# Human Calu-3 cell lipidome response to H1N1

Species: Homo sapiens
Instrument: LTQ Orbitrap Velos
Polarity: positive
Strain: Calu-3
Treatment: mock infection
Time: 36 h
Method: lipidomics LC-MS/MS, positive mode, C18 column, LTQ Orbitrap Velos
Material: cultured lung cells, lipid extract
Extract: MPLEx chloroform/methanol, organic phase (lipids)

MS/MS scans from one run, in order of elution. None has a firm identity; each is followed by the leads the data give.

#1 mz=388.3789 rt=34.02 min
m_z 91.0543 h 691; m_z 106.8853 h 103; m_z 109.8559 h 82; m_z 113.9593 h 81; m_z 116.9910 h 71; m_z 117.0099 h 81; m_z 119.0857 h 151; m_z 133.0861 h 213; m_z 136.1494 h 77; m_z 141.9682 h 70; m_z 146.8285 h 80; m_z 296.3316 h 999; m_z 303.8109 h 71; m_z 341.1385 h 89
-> Tentative composition C23H50NO3+.
Peaks:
- 296.3316 C20H42N+
- 119.0857 C9H11+
- 91.0543 C7H7+

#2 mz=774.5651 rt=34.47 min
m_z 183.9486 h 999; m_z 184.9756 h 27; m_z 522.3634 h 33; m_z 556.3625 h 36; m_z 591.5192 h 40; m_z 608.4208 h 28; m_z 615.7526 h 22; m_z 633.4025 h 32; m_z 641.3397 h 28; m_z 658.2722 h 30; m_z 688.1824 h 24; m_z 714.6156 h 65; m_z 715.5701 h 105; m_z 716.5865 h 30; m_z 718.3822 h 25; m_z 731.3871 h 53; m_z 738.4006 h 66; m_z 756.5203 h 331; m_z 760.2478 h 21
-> Tentative composition C42H81NO9P+. Much of the strong signal is not assigned to this ion.

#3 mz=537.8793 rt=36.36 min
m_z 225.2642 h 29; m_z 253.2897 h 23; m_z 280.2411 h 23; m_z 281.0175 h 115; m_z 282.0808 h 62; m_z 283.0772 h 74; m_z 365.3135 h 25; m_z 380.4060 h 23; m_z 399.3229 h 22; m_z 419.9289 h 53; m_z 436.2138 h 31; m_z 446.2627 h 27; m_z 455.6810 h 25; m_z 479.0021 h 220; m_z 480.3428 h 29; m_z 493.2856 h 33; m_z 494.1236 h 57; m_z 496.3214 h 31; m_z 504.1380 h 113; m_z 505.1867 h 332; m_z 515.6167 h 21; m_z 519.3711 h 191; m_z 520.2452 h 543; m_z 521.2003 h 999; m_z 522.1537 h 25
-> Reads as inorganic or metal-containing ion. A better scan would help confirm this.
